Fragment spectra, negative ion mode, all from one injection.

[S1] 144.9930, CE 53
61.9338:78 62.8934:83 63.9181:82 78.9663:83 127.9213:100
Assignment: Reads as inorganic or metal-containing ion. (p = 0.65). Elutes at 760 s.

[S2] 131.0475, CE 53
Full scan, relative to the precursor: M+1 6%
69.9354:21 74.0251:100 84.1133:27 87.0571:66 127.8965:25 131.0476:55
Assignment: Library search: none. No confident formula. Mass differences fit CO2 to 87.0571. Small ions: 74.0251 C2H4NO2-. Possible markers: 74.0251 (glycinate). Elutes at 781 s.

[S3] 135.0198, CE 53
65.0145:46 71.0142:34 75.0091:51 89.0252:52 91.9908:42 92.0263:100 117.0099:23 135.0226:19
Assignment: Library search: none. No confident formula. Small ions: 71.0142 C3H3O2-. The spectrum may be mixed. Elutes at 782 s.

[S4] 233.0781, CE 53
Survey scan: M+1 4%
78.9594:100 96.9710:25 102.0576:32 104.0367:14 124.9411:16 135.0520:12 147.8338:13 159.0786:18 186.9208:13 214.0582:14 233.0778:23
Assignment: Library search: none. No confident formula. Mass differences fit C2H2O3 to 159.0786, C5H7NO3 to 104.0367. Elutes at 785 s.

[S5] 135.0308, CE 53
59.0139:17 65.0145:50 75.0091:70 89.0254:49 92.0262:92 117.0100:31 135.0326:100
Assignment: Composition C5H3N4O-; not identified further. The spectrum may be mixed. Elutes at 785 s.

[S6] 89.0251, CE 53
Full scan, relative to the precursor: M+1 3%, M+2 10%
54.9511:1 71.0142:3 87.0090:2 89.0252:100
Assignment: Ion C3H5O3-, likely [M-H]- of C3H6O3; structure open. (p = 0.84). Elutes at 794 s.
Structure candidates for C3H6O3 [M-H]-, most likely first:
Dihydroxyacetone, O=C(CO)CO: 0.07
Lactic acid, CC(O)C(=O)O: 0.07
1,1-dihydroxypropan-2-one, CC(=O)C(O)O: 0.07
prop-2-ene-1,1,2-triol, C=C(O)C(O)O: 0.05
3,3-dihydroxypropanal, O=CCC(O)O: 0.04
none of these: 0.70

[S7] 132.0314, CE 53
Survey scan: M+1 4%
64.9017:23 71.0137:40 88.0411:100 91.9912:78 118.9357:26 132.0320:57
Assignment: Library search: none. No confident formula. Mass differences fit CO2 to 88.0411. Small ions: 71.0137 C3H3O2-. Elutes at 820 s.

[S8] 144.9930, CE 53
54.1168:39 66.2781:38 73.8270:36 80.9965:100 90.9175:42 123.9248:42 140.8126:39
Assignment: Ion formula probably C8HO3-. Much of the strong signal is not assigned to this ion. Elutes at 843 s.

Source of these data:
MS platform: Thermo Q Exactive Orbitrap
Run type: pooled QC
Run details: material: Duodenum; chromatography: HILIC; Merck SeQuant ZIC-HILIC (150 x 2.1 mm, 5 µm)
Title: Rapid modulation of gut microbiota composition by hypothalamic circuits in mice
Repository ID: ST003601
